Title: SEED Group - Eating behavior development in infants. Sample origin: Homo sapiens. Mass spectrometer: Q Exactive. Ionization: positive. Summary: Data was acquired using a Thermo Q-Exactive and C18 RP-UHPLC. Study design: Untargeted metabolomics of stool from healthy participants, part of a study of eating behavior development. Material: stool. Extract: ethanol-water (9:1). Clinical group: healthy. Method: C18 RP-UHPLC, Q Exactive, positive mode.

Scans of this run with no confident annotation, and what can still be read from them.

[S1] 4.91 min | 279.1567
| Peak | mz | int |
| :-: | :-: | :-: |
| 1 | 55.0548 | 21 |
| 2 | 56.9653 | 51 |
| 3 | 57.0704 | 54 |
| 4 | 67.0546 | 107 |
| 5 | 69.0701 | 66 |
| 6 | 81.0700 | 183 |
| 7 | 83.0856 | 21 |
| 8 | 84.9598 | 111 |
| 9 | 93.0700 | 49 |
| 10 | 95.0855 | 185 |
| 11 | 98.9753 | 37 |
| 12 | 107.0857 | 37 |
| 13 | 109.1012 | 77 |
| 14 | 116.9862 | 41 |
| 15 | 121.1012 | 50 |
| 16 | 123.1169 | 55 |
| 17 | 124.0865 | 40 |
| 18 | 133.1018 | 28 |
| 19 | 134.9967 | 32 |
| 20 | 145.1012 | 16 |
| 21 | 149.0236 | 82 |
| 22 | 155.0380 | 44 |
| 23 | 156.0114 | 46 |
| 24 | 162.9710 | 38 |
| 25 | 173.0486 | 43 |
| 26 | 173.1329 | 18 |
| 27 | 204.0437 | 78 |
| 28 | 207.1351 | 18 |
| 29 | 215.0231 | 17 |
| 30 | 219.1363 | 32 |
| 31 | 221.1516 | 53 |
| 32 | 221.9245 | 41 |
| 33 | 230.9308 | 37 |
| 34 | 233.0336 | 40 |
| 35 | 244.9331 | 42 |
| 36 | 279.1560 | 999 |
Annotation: Tentative composition C14H24NaO4+. (p = 0.59).
Peak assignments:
m/z 55.0548 C4H7+
m/z 57.0704 C4H9+
m/z 67.0546 C5H7+
m/z 69.0701 C5H9+
m/z 81.0700 C6H9+
m/z 83.0856 C6H11+
m/z 93.0700 C7H9+
m/z 95.0855 C7H11+
m/z 107.0857 C8H11+
m/z 109.1012 C8H13+
m/z 121.1012 C9H13+
m/z 123.1169 C9H15+
m/z 145.1012 C11H13+
m/z 173.1329 C13H17+
m/z 207.1351 C11H20NaO2+ (loss of C3H4O2)
m/z 219.1363 C12H20NaO2+ (loss of C2H4O2)
m/z 221.1516 C12H22NaO2+ (loss of C2H2O2)
m/z 279.1560 C14H24NaO4+ (precursor)

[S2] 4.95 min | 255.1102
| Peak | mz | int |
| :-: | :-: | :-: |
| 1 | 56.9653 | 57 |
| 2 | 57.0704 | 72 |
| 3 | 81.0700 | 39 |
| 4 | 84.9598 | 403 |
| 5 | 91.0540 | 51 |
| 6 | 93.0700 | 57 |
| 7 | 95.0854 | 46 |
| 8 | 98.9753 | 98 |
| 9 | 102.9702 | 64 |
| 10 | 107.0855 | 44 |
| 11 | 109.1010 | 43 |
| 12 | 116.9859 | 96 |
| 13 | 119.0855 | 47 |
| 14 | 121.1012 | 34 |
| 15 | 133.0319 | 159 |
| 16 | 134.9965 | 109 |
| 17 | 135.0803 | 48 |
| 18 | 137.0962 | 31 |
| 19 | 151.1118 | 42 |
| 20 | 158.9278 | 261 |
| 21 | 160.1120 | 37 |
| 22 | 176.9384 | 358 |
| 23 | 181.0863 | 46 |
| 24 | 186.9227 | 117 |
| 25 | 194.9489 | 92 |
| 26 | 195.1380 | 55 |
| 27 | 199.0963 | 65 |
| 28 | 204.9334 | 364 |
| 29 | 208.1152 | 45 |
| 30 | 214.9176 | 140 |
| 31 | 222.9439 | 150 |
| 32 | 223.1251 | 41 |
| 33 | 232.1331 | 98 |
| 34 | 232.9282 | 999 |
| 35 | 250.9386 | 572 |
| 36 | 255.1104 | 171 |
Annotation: Reads as inorganic or metal-containing ion. (p = 0.80)

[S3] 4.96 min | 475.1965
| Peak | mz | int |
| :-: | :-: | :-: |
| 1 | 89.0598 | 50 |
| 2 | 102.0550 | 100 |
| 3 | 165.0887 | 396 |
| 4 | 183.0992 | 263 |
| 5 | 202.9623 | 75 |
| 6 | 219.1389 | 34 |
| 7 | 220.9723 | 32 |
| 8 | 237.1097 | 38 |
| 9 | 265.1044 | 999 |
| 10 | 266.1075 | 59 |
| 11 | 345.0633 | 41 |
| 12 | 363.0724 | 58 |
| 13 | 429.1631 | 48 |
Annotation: Likely formula C20H36O9S ([M+Na]+, ion C20H36NaO9S+). Class: Fatty Acyls. (p = 0.85).
Peak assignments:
m/z 89.0598 C4H9O2+
m/z 165.0887 C8H14NaO2+
m/z 183.0992 C8H16NaO3+
m/z 202.9623 C4H4NaO6S+
m/z 265.1044 C12H18NaO5+
m/z 345.0633 C12H18NaO8S+
m/z 363.0724 C12H20NaO9S+

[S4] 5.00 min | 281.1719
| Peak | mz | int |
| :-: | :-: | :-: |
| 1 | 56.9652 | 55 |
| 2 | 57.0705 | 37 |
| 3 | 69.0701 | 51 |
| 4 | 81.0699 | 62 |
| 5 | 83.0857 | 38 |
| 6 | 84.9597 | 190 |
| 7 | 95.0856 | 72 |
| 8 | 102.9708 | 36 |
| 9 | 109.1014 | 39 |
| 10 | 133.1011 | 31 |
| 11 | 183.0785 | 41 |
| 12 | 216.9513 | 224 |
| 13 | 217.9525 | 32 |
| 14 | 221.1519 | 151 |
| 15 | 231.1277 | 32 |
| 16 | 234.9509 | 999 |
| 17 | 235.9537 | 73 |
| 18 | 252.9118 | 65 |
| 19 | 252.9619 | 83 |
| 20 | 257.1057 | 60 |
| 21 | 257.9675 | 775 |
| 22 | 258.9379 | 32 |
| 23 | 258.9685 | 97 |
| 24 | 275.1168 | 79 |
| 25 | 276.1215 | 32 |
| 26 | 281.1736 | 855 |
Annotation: Likely formula C14H26O4 ([M+Na]+, ion C14H26NaO4+). Some main peaks are unassigned, so the spectrum may be mixed.

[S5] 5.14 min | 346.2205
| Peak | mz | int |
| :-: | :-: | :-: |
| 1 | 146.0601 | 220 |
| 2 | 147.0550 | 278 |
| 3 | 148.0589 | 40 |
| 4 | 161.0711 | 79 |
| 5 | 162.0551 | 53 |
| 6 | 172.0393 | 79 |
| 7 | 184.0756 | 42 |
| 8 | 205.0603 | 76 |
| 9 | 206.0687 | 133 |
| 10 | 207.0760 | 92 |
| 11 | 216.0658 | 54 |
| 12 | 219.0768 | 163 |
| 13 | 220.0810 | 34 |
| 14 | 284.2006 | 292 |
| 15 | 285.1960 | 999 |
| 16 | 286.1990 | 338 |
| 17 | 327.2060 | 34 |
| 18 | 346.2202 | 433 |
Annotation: Tentative composition C20H29N2O3+. The selected precursor is its M+1 isotope peak. (p = 0.78)

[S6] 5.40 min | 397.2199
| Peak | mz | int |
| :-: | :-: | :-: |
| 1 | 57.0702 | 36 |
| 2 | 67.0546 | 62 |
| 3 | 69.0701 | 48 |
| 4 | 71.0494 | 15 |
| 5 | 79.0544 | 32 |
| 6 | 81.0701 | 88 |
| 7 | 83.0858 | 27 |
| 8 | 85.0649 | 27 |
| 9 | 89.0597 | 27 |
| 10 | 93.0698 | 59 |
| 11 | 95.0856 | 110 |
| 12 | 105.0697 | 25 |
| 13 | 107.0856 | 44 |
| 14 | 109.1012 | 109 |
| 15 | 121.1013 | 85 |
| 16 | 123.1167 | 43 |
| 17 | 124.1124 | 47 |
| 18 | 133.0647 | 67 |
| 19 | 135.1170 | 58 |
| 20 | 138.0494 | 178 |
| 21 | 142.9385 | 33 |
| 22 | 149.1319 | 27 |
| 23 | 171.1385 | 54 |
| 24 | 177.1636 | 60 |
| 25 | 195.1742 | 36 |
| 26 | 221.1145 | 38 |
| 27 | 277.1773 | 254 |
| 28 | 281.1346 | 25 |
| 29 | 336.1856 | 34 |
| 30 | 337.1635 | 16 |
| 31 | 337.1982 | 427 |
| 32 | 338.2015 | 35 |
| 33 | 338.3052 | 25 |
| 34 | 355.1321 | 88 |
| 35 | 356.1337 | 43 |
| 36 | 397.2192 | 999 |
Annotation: Likely formula C19H34O7 ([M+Na]+, ion C19H34NaO7+). (p = 0.90).
Peak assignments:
m/z 57.0702 C4H9+
m/z 67.0546 C5H7+
m/z 69.0701 C5H9+
m/z 79.0544 C6H7+
m/z 81.0701 C6H9+
m/z 83.0858 C6H11+
m/z 85.0649 C5H9O+
m/z 89.0597 C4H9O2+
m/z 93.0698 C7H9+
m/z 95.0856 C7H11+
m/z 105.0697 C8H9+
m/z 107.0856 C8H11+
m/z 109.1012 C8H13+
m/z 121.1013 C9H13+
m/z 123.1167 C9H15+
m/z 133.0647 C9H9O+
m/z 135.1170 C10H15+
m/z 149.1319 C11H17+
m/z 171.1385 C10H19O2+
m/z 177.1636 C13H21+
m/z 195.1742 C13H23O+
m/z 221.1145 C11H18NaO3+
m/z 277.1773 C15H26NaO3+
m/z 281.1346 C13H22NaO5+
m/z 337.1982 C17H30NaO5+ (loss of C2H4O2)
m/z 397.2192 C19H34NaO7+ (precursor)

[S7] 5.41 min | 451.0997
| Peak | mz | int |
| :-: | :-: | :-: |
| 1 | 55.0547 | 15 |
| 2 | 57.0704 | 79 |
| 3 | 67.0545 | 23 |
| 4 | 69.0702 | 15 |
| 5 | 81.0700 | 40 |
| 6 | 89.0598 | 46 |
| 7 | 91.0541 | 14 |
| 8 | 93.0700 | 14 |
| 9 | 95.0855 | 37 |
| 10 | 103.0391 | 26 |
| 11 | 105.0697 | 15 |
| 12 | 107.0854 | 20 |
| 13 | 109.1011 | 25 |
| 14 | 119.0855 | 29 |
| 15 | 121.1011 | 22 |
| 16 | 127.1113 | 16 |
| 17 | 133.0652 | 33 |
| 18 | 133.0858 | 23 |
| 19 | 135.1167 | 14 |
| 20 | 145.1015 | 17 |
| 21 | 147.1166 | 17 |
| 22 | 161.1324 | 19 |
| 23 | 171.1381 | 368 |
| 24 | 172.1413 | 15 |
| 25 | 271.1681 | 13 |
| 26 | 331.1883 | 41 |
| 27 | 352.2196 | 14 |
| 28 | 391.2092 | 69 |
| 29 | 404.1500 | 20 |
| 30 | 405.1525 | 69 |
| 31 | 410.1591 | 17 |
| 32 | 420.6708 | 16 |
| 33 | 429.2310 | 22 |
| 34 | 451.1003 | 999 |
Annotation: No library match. Ranked ion formulas (unconfirmed): C17H24O12P+ (score 0.14, explains 75%). Low-mass fragments fit 171.1381 C10H19O2+, 161.1324 C12H17+, 121.1011 C9H13+, 119.0855 C9H11+, 109.1011 C8H13+, 107.0854 C8H11+, 103.0391 C4H7O3+, 95.0855 C7H11+, 89.0598 C4H9O2+, 81.0700 C6H9+, 67.0545 C5H7+, 57.0704 C4H9+.

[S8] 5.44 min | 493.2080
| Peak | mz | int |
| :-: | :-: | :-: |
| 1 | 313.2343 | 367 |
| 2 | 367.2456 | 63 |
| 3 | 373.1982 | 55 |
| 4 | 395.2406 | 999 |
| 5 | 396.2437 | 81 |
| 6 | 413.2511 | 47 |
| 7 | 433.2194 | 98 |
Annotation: Likely formula C20H38O10S ([M+Na]+, ion C20H38NaO10S+). (p = 0.80).
Peak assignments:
m/z 313.2343 C16H34NaO4+
m/z 367.2456 C19H36NaO5+
m/z 395.2406 C20H36NaO6+ (loss of H2O4S)
m/z 413.2511 C20H38NaO7+ (loss of SO3)
